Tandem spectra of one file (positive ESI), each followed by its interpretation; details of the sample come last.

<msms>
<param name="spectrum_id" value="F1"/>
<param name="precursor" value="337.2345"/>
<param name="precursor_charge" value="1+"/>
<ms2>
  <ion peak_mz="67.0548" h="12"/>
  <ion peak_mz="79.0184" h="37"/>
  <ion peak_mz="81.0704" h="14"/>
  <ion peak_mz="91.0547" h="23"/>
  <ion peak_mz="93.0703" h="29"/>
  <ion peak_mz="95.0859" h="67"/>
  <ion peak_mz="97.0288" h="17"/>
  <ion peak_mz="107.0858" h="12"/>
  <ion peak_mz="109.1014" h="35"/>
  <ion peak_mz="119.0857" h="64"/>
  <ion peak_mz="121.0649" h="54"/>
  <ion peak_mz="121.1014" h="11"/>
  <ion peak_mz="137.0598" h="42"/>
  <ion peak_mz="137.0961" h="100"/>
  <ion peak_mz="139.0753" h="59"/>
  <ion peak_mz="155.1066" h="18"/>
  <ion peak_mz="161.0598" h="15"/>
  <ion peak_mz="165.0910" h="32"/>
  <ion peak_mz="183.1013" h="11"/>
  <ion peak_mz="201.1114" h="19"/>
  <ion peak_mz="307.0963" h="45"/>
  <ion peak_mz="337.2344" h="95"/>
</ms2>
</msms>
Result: Ion C18H34NaO4+, likely [M+Na]+ of C18H34O4; structure open. This ion alone may not settle the call. Retention 447 s.
Fragment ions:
- m/z 67.0548 C5H7+
- m/z 79.0184 C5H3O+
- m/z 81.0704 C6H9+
- m/z 91.0547 C7H7+
- m/z 93.0703 C7H9+
- m/z 95.0859 C7H11+
- m/z 97.0288 C5H5O2+
- m/z 107.0858 C8H11+
- m/z 109.1014 C8H13+
- m/z 119.0857 C9H11+
- m/z 121.0649 C8H9O+
- m/z 137.0598 C8H9O2+
- m/z 137.0961 C9H13O+
- m/z 139.0753 C8H11O2+
- m/z 155.1066 C9H15O2+
- m/z 165.0910 C10H13O2+
- m/z 183.1013 C10H15O3+
- m/z 201.1114 C10H17O4+
- m/z 337.2344 C18H34NaO4+ (precursor)

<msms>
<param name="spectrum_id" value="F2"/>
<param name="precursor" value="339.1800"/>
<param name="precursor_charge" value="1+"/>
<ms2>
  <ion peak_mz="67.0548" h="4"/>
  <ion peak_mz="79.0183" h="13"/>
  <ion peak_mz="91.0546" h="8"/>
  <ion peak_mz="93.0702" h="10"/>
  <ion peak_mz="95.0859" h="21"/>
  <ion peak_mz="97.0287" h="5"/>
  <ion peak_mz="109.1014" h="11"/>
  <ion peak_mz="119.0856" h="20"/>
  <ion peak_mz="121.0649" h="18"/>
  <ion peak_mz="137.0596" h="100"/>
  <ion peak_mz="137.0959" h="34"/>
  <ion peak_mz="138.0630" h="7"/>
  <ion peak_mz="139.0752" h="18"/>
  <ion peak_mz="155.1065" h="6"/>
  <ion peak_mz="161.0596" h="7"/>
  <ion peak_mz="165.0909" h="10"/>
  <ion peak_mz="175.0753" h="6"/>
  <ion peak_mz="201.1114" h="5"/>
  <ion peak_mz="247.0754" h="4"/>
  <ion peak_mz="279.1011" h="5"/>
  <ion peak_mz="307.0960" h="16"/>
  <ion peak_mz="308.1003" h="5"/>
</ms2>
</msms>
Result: Ion C18H27O6+, likely [M+H]+ of C18H26O6; structure open. Retention 447 s.
Fragment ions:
- m/z 67.0548 C5H7+
- m/z 79.0183 C5H3O+
- m/z 91.0546 C7H7+
- m/z 93.0702 C7H9+
- m/z 95.0859 C7H11+
- m/z 97.0287 C5H5O2+
- m/z 109.1014 C8H13+
- m/z 119.0856 C9H11+
- m/z 121.0649 C8H9O+
- m/z 137.0596 C8H9O2+
- m/z 137.0959 C9H13O+
- m/z 139.0752 C8H11O2+
- m/z 155.1065 C9H15O2+
- m/z 161.0596 C10H9O2+
- m/z 165.0909 C10H13O2+
- m/z 175.0753 C11H11O2+
- m/z 201.1114 C10H17O4+

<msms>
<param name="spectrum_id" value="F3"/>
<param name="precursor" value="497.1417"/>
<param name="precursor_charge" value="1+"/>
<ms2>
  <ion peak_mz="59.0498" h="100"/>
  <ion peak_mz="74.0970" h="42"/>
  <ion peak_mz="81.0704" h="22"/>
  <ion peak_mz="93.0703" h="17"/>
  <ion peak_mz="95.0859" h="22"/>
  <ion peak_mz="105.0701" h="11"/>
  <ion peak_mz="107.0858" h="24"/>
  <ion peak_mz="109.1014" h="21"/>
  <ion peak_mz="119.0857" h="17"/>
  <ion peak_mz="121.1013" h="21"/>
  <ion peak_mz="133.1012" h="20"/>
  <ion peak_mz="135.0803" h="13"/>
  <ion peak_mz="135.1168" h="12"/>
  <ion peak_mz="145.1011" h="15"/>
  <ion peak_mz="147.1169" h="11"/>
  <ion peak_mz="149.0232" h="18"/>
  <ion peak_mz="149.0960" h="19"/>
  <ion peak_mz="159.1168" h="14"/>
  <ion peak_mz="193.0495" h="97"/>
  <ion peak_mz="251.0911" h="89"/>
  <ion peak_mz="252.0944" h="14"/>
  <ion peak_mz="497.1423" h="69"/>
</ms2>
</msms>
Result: Low-mass fragments fit 149.0232 C8H5O3+, 135.0803 C9H11O+, 119.0857 C9H11+, 109.1014 C8H13+, 107.0858 C8H11+, 105.0701 C8H9+, 95.0859 C7H11+, 93.0703 C7H9+. Commonly read as 149.0232 (phthalate), though other structures fit. Retention 448 s.

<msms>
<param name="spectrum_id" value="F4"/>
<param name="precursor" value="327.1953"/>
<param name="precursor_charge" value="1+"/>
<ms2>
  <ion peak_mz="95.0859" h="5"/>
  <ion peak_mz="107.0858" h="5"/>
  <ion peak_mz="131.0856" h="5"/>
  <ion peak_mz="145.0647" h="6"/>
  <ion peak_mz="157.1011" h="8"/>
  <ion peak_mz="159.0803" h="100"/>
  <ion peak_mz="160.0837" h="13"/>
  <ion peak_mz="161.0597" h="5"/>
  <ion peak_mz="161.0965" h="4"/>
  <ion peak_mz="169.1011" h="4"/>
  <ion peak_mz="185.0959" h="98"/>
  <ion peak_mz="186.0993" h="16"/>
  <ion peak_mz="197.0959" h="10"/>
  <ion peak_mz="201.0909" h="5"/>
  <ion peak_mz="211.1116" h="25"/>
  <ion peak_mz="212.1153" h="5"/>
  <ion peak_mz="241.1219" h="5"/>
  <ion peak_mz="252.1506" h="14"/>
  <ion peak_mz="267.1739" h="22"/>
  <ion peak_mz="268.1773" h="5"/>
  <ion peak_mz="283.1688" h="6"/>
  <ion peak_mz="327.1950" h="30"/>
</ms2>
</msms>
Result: Ion C21H27O3+, likely [M+H]+ of C21H26O3; structure open. Retention 443 s.
Possible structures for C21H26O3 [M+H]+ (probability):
- 0.07 COC(=O)C1(C)CCCC2(C)c3ccc(C=CC=O)cc3CCC12
- 0.06 C=C(C)c1ccc2c(c1)C(=O)CC1C(C)(C(=O)OC)CCCC21C (in silico)
- 0.87 other
Fragment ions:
- m/z 95.0859 C7H11+
- m/z 107.0858 C8H11+
- m/z 145.0647 C10H9O+
- m/z 159.0803 C11H11O+
- m/z 161.0597 C10H9O2+
- m/z 161.0965 C11H13O+
- m/z 185.0959 C13H13O+
- m/z 197.0959 C14H13O+
- m/z 201.0909 C13H13O2+
- m/z 211.1116 C15H15O+
- m/z 241.1219 C16H17O2+ loss of C5H10O
- m/z 252.1506 C18H20O+•
- m/z 267.1739 C19H23O+ loss of C2H4O2
- m/z 283.1688 C19H23O2+ loss of C2H4O
- m/z 327.1950 C21H27O3+ (precursor)

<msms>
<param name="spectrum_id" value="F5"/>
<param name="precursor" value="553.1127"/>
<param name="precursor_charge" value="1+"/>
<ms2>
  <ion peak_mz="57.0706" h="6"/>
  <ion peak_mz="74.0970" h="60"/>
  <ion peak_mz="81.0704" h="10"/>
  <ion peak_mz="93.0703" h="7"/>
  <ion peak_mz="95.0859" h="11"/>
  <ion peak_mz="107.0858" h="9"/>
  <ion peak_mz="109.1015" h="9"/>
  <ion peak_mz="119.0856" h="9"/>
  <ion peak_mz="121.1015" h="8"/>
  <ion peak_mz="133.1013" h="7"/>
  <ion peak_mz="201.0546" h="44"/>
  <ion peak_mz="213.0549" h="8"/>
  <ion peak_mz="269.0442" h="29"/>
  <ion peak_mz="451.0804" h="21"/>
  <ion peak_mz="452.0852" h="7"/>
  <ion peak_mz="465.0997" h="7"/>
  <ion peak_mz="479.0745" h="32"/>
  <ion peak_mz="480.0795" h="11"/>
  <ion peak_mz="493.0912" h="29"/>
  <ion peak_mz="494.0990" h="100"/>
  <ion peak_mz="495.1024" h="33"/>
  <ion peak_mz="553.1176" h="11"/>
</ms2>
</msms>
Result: Low-mass fragments fit 119.0856 C9H11+, 109.1015 C8H13+, 107.0858 C8H11+, 95.0859 C7H11+, 93.0703 C7H9+, 81.0704 C6H9+. Retention 446 s.

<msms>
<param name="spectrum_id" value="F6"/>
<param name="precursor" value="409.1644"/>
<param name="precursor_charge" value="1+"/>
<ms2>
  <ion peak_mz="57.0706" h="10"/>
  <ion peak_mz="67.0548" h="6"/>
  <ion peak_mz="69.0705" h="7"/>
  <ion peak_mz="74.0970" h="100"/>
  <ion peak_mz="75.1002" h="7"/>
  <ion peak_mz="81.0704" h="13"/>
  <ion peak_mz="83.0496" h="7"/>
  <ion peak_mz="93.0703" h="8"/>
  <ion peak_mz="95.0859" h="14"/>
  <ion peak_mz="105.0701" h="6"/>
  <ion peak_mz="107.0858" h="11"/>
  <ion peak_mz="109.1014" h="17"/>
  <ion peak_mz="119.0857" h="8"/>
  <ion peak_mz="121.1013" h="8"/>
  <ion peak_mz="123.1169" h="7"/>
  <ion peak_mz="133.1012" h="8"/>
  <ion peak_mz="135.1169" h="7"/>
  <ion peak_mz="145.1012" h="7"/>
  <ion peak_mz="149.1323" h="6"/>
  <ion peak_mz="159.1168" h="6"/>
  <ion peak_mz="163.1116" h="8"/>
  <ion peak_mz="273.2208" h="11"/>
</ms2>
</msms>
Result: Low-mass fragments fit 163.1116 C11H15O+, 149.1323 C11H17+, 123.1169 C9H15+, 119.0857 C9H11+, 109.1014 C8H13+, 107.0858 C8H11+, 105.0701 C8H9+, 95.0859 C7H11+, 93.0703 C7H9+, 83.0496 C5H7O+, 81.0704 C6H9+, 74.0970 C4H12N+. Retention 444 s.

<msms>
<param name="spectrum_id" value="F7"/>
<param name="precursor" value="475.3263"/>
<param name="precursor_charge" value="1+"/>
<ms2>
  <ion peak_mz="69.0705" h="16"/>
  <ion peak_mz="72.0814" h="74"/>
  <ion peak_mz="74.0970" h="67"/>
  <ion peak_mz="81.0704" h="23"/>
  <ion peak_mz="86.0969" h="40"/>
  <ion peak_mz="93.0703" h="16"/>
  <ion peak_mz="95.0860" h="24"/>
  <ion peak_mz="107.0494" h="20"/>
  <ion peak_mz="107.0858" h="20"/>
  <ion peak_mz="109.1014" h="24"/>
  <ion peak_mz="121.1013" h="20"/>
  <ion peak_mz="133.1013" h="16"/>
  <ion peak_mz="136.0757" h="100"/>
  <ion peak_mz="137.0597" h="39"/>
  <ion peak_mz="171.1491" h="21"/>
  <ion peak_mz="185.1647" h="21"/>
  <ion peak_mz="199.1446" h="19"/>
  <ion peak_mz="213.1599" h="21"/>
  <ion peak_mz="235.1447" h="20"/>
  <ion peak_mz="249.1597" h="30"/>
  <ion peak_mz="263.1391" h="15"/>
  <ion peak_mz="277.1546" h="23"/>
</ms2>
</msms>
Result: Low-mass fragments fit 171.1491 C9H19N2O+, 137.0597 C8H9O2+, 136.0757 C8H10NO+, 109.1014 C8H13+, 107.0858 C8H11+, 107.0494 C7H7O+, 95.0860 C7H11+, 93.0703 C7H9+, 86.0969 C5H12N+, 81.0704 C6H9+. Commonly read as 136.0757 (tyrosine immonium), 86.0969 (leucine or isoleucine immonium), though other structures fit. Retention 444 s.

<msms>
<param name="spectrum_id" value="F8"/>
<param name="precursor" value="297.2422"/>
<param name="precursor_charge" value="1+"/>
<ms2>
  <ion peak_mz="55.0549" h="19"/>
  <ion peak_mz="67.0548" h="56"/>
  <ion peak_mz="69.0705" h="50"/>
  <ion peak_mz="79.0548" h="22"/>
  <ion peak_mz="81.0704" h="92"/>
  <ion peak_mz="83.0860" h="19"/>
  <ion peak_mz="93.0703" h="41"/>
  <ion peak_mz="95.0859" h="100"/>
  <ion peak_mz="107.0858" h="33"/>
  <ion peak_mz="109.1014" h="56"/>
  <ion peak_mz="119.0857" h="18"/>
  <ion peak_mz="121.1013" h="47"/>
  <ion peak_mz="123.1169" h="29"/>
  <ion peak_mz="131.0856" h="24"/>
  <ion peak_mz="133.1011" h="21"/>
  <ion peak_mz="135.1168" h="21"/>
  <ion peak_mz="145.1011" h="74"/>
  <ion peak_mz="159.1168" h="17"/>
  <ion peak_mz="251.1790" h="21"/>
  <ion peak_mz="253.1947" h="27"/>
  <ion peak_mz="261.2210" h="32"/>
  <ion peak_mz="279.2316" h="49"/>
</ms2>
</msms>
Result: A weak lead: FA 18:1;O2, C18H34O4, [M+H-H2O]+. Retention 447 s.
Fragment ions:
- m/z 55.0549 C4H7+
- m/z 67.0548 C5H7+
- m/z 69.0705 C5H9+
- m/z 79.0548 C6H7+
- m/z 81.0704 C6H9+
- m/z 83.0860 C6H11+
- m/z 93.0703 C7H9+
- m/z 95.0859 C7H11+
- m/z 107.0858 C8H11+
- m/z 109.1014 C8H13+
- m/z 119.0857 C9H11+
- m/z 123.1169 C9H15+
- m/z 261.2210 C18H29O+ loss of 2 H2O
- m/z 279.2316 C18H31O2+ loss of H2O

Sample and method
Source given for the study: environmental samples
MS platform: Q Exactive HF
Study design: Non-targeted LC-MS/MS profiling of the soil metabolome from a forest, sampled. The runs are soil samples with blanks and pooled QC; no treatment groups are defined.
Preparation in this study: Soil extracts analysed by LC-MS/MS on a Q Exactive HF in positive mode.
Method: positive mode LC-MS/MS, Q Exactive HF
Setting: forest
Material: forest soil
Title: Tuebingen Forest Soil Meta-Metabolome
